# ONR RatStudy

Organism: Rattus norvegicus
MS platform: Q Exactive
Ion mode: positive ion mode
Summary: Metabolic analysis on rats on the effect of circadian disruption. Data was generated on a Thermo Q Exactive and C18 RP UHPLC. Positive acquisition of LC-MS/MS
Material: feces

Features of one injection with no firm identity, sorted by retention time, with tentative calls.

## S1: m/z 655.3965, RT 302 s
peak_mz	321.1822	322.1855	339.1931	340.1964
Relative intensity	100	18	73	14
annotation	C20H26NaO2+	-	-	-
Ion formula probably C40H56NaO6+. Estimated probability 0.75.

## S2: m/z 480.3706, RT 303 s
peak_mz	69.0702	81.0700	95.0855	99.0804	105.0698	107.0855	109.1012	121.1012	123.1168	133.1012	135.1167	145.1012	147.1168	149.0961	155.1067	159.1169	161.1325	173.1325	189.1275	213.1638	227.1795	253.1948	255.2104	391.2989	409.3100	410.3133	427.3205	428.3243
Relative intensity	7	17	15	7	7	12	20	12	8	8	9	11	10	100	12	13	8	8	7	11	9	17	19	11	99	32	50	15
annotation	C5H9+	C6H9+	C7H11+	C6H11O+	C8H9+	C8H11+	C8H13+	-	C9H15+	C10H13+	C10H15+	C11H13+	C11H15+	C10H13O+	C9H15O2+	C12H15+	C12H17+	C13H17+	C13H17O+	C16H21+	C17H23+	C19H25+	C19H27+	C28H39O+	C28H41O2+	-	C28H43O3+	-
Ion formula probably C28H50NO5+. This scan alone may not settle the call. Estimated probability 0.75.

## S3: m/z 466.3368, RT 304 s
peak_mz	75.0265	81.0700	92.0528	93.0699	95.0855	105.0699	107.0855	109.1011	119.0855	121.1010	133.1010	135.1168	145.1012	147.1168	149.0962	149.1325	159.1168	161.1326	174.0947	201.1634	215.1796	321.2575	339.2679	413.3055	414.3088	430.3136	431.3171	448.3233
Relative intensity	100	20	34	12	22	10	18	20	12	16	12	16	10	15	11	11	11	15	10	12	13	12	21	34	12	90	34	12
annotation	C3H7S+	C6H9+	C3H10NS+	C7H9+	C7H11+	C8H9+	C8H11+	C8H13+	C9H11+	-	C10H13+	C10H15+	C11H13+	C11H15+	C10H13O+	C11H17+	C12H15+	C12H17+	C8H16NOS+	C15H21+	C16H23+	C24H33+	C24H35O+	C24H45O3S+	-	C27H44NOS+	-	C27H46NO2S+
[M+H]+ of C27H47NO3S; a weak lead is CSCCNC(=O)CCC(C)C1CCC2C3CCC4CC(O)CCC4(C)C3CC(O)C12C or something close to it. Class: Steroids and steroid derivatives. This scan alone may not settle the call. Estimated probability 0.51.
Candidates for C27H47NO3S [M+H]+, with the chance of each: CSCCNC(=O)CCC(C)C1CCC2C3CCC4CC(O)CCC4(C)C3CC(O)C12C: 35%; CSCCNC(=O)CCC(C)C1CCC2C3C(O)CC4CC(O)CCC4(C)C3CCC12C: 15%; not listed: 50%

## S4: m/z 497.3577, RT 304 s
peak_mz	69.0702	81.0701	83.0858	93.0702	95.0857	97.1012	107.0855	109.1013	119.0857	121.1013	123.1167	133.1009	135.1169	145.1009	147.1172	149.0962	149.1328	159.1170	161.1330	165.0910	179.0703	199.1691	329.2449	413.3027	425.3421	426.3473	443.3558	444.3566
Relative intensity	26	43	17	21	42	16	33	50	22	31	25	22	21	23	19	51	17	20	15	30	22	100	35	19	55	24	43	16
Low-mass fragments fit 161.1330 C12H17+, 159.1170 C12H15+, 149.1328 C11H17+, 147.1172 C11H15+, 145.1009 C11H13+, 135.1169 C10H15+, 133.1009 C10H13+, 123.1167 C9H15+, 119.0857 C9H11+, 109.1013 C8H13+, 107.0855 C8H11+, 97.1012 C7H13+, 95.0857 C7H11+, 93.0702 C7H9+, 83.0858 C6H11+, 81.0701 C6H9+, 69.0702 C5H9+.

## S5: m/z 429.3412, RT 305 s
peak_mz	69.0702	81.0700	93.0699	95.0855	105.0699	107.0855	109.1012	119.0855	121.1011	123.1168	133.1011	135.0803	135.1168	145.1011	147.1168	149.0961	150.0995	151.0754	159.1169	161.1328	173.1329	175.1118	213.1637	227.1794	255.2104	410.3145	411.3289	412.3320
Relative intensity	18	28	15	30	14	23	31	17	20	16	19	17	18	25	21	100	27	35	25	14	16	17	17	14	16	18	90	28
Losses from the precursor: H2O to 411.3289. Low-mass fragments fit 173.1329 C13H17+, 161.1328 C12H17+, 159.1169 C12H15+, 147.1168 C11H15+, 145.1011 C11H13+, 135.1168 C10H15+, 133.1011 C10H13+, 123.1168 C9H15+, 119.0855 C9H11+, 109.1012 C8H13+, 107.0855 C8H11+, 105.0699 C8H9+, 95.0855 C7H11+, 93.0699 C7H9+, 81.0700 C6H9+, 69.0702 C5H9+. Ranked ion formulas (unconfirmed): C25H49O3S+ 0.12.

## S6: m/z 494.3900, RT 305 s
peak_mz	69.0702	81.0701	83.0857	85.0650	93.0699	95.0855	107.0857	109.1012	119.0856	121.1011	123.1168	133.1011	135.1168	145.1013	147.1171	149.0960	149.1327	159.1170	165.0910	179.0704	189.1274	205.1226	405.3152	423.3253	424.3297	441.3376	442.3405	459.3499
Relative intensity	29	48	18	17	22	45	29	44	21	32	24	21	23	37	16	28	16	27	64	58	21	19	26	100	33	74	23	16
Low-mass fragments fit 159.1170 C12H15+, 149.1327 C11H17+, 147.1171 C11H15+, 145.1013 C11H13+, 135.1168 C10H15+, 133.1011 C10H13+, 123.1168 C9H15+, 119.0856 C9H11+, 109.1012 C8H13+, 107.0857 C8H11+, 95.0855 C7H11+, 93.0699 C7H9+, 83.0857 C6H11+, 81.0701 C6H9+, 69.0702 C5H9+.

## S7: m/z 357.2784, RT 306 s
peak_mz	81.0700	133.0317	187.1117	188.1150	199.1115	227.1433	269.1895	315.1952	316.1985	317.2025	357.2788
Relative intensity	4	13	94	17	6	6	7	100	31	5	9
Ion formula probably C24H37O2+. Some main peaks are unassigned, so the spectrum may be mixed.

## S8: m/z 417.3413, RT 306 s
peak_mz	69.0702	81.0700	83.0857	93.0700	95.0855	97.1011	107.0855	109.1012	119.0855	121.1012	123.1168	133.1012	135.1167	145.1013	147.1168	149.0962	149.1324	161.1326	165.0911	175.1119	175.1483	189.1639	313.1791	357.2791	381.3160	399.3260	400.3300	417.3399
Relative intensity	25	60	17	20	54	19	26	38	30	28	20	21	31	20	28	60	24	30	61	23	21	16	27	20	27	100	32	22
Low-mass fragments fit 161.1326 C12H17+, 149.1324 C11H17+, 147.1168 C11H15+, 145.1013 C11H13+, 135.1167 C10H15+, 133.1012 C10H13+, 123.1168 C9H15+, 119.0855 C9H11+, 109.1012 C8H13+, 107.0855 C8H11+, 97.1011 C7H13+, 95.0855 C7H11+, 93.0700 C7H9+, 83.0857 C6H11+, 81.0700 C6H9+, 69.0702 C5H9+.
